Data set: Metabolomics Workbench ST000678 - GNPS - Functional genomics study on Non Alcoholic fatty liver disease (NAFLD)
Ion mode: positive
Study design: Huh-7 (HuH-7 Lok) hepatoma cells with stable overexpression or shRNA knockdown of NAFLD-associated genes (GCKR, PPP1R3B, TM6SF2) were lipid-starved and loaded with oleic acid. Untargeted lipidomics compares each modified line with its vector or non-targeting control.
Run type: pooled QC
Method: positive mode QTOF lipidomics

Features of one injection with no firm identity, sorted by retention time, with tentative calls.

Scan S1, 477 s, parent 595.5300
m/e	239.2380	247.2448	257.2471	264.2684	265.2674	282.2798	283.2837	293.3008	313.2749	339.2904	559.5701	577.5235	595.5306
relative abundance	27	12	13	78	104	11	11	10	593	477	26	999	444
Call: Ion formula C37H71O5+; adduct and structure open. A better scan would help confirm this.

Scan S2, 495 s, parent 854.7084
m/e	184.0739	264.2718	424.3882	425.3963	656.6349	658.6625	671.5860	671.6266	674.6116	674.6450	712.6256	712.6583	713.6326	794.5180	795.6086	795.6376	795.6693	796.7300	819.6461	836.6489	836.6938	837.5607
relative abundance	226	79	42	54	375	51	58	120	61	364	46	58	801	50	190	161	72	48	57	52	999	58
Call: Likely the lipid HexCer 44:2;O3 (C50H95NO9, [M+H]+).
Fragment ions: 184.0739 C9H12O4+•; 425.3963 C27H53O3+; 656.6349 C44H82NO2+; 674.6450 C44H84NO3+; 712.6583 C47H86NO3+; 795.6376 C47H87O9+ (C3H9N lost); 795.6693 C48H91O8+ (C2H5NO lost); 836.6938 C50H94NO8+ (H2O lost)

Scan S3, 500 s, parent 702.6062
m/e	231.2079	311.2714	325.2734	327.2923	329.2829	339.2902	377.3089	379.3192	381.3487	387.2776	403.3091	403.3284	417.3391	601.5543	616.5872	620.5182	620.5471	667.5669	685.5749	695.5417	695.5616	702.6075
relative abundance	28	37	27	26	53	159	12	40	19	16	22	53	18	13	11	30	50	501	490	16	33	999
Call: Precursor loses NH3 to 685.5749, H2O + NH3 to 667.5669. Ranked ion formulas (unconfirmed): C44H80NO5+ (79% of fragment height). Top candidate: [M+NH4]+ of C44H76O5. Under C44H80NO5+: fragments: 685.5749 C44H77O5+, 667.5669 C44H75O4+, 379.3192 C24H43O3+, 339.2902 C21H39O3+, 329.2829 C23H37O+, 325.2734 C20H37O3+, 311.2714 C23H35+. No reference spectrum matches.

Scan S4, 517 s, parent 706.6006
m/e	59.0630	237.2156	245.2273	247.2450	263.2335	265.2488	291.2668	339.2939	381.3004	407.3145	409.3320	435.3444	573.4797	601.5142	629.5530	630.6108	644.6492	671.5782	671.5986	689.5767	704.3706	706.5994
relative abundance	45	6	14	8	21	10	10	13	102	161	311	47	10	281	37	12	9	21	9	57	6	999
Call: Ion C43H80NO6+, likely [M+NH4]+ of C43H76O6; structure open. Class: Glycerolipids. A better scan would help confirm this.
Fragment ions: 245.2273 C18H29+; 381.3004 C23H41O4+; 407.3145 C25H43O4+; 409.3320 C25H45O4+; 435.3444 C27H47O4+; 629.5530 C41H73O4+ (C2H7NO2 lost); 706.5994 C43H80NO6+ precursor

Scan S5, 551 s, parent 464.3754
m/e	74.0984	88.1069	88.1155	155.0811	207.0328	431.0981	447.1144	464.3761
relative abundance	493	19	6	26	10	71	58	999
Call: Tentative composition C28H50NO4+. A better scan would help confirm this.

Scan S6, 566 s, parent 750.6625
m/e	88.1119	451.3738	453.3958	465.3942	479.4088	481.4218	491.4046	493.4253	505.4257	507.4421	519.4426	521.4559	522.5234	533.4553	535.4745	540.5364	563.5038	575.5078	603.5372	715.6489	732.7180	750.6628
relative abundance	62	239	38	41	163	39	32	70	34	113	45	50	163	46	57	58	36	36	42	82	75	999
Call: Ion formula C46H88NO6+; adduct and structure open.
Fragment ions: 453.3958 C28H53O4+; 465.3942 C29H53O4+; 479.4088 C30H55O4+; 481.4218 C30H57O4+; 493.4253 C31H57O4+; 505.4257 C32H57O4+; 507.4421 C32H59O4+; 519.4426 C33H59O4+; 521.4559 C33H61O4+; 522.5234 C34H68NO2+; 533.4553 C34H61O4+; 535.4745 C34H63O4+; 540.5364 C34H70NO3+; 563.5038 C36H67O4+; 603.5372 C39H71O4+; 715.6489 C46H85NO4+•; 750.6628 C46H88NO6+ precursor

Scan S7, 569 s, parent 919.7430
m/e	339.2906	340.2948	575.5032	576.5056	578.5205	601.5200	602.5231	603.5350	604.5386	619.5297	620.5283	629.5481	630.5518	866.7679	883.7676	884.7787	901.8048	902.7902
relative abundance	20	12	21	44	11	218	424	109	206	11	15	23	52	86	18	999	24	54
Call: Tentative composition C57H100NaO7+. Another ion of the same compound would help confirm this.

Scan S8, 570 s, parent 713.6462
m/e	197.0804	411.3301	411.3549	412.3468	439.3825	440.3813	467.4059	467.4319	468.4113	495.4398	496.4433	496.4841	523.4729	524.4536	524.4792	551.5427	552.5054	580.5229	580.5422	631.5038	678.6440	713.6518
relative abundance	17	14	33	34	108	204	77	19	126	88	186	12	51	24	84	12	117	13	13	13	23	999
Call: Tentative composition C43H86NO6+. What was isolated is the M+1 isotope of that ion.

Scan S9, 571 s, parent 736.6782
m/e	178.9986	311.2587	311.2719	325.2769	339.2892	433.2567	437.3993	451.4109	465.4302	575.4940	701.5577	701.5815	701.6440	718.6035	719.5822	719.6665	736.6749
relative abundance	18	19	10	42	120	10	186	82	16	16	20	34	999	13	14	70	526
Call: Ranked ion formulas (unconfirmed): C46H90NO5+ (62% of fragment height). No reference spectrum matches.

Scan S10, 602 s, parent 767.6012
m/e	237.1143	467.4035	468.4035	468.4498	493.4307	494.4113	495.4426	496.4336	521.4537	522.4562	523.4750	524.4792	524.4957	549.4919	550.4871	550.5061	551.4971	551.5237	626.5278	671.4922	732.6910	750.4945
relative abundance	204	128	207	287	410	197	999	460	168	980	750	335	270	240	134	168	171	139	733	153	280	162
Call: Formula: undetermined. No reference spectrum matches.

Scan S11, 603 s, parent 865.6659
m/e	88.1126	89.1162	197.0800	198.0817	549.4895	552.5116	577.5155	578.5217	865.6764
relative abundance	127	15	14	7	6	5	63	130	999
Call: Tentative composition C53H94KO6+. Another ion of the same compound would help confirm this.

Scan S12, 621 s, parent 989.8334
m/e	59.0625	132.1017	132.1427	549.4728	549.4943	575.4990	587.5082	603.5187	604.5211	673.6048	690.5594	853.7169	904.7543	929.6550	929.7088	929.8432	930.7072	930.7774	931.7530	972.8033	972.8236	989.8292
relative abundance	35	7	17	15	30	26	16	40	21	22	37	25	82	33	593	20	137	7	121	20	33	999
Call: Tentative composition C63H109N2O6+. Another ion of the same compound would help confirm this.

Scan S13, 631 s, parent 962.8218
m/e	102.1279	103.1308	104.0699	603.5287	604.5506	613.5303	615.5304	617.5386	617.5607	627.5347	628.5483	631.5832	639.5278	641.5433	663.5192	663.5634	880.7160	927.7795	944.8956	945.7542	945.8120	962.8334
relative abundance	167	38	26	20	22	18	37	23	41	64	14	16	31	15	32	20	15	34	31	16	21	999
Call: Tentative composition C62H108NO6+.
Fragment ions: 604.5506 C35H74NO6+; 613.5303 C44H69O+; 615.5304 C40H71O4+; 617.5386 C39H71NO4+•; 627.5347 C41H71O4+; 628.5483 C37H74NO6+; 663.5192 C43H69NO4+•; 927.7795 C62H103O5+ (H2O + NH3 lost); 945.8120 C62H107NO5+•

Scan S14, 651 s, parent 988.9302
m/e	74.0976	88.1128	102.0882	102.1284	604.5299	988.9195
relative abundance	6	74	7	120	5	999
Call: Small ions: 102.1284 C6H16N+, 88.1128 C5H14N+. Formula: undetermined. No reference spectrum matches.

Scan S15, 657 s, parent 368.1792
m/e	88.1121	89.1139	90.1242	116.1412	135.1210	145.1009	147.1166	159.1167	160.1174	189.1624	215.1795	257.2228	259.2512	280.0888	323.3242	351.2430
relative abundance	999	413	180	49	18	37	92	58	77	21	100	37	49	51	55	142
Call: Small ions: 159.1167 C12H15+, 147.1166 C11H15+, 88.1121 C5H14N+. Formula: undetermined. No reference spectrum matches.

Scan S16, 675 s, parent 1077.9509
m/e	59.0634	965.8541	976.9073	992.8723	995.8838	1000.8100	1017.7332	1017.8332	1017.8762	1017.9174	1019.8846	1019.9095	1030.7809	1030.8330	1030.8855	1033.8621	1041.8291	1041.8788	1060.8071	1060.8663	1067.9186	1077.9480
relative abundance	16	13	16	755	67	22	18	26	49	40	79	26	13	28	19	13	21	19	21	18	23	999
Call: Tentative composition C69H125N2O6+. Another ion of the same compound would help confirm this.
Fragment ions: 992.8723 C68H114NO3+ (CH11NO3 lost); 1017.9174 C68H121O5+ (CH4N2O lost); 1019.8846 C66H117NO6+•; 1077.9480 C69H125N2O6+ precursor

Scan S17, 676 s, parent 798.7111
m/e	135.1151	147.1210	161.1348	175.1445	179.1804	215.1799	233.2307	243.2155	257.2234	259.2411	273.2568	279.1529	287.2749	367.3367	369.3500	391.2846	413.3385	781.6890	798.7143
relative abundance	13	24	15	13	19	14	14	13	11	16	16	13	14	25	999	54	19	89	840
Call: Likely the lipid CE 28:6 (C55H88O2, [M+NH4]+).
Fragment ions: 369.3500 C27H45+; 781.6890 C55H89O2+ (NH3 lost); 798.7143 C55H92NO2+ precursor

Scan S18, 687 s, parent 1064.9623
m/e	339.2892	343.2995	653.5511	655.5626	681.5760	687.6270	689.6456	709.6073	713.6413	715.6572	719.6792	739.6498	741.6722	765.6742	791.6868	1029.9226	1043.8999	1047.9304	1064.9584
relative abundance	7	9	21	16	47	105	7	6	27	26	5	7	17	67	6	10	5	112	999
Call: Ion C69H126NO6+, likely [M+NH4]+ of C69H122O6; structure open.
Fragment ions: 339.2892 C21H39O3+; 343.2995 C24H39O+; 653.5511 C43H73O4+; 655.5626 C43H75O4+; 687.6270 C45H83O4+; 689.6456 C45H85O4+; 713.6413 C47H85O4+; 715.6572 C47H87O4+; 741.6722 C49H89O4+; 765.6742 C51H89O4+; 791.6868 C53H91O4+; 1029.9226 C69H121O5+ (H2O + NH3 lost); 1047.9304 C69H123O6+ (NH3 lost); 1064.9584 C69H126NO6+ precursor

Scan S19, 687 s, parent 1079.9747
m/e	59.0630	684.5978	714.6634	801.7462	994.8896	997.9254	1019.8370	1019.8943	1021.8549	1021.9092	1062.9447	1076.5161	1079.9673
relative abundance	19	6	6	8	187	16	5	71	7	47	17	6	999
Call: Tentative composition C69H127N2O6+. Another ion of the same compound would help confirm this.
Fragment ions: 994.8896 C68H116NO3+ (CH11NO3 lost); 1019.8943 C67H119O6+ (C2H8N2 lost); 1021.9092 C67H121O6+ (C2H6N2 lost); 1062.9447 C69H124NO6+ (NH3 lost); 1079.9673 C69H127N2O6+ precursor

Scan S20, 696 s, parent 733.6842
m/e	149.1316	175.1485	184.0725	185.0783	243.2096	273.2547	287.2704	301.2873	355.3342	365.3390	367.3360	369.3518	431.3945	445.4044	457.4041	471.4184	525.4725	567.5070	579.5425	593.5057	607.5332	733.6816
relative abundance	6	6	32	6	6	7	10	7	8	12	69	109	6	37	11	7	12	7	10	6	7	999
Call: Ranked ion formulas (unconfirmed): C46H89N2O4+ (82% of fragment height). Under C46H89N2O4+: main product ions: 579.5425 C36H71N2O3+, 567.5070 C34H67N2O4+, 445.4044 C30H53O2+, 369.3518 C27H45+, 367.3360 C27H43+, 365.3390 C24H45O2+, 355.3342 C26H43+, 301.2873 C22H37+, 287.2704 C16H35N2O2+, 273.2547 C15H33N2O2+, 243.2096 C18H27+, 175.1485 C13H19+, 149.1316 C11H17+. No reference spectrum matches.

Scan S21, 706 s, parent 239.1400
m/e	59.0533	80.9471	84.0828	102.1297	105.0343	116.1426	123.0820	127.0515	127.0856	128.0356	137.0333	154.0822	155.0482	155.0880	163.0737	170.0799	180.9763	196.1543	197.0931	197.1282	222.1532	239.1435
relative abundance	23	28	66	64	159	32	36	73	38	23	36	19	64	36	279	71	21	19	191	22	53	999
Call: Precursor loses C3H6 to 197.0931. Small ions: 116.1426 C7H18N+. Formula: undetermined. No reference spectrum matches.

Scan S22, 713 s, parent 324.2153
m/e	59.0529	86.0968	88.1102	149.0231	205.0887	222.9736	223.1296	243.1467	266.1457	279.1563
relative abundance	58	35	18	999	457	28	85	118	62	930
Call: Tentative composition C18H30NO4+. A better scan would help confirm this.
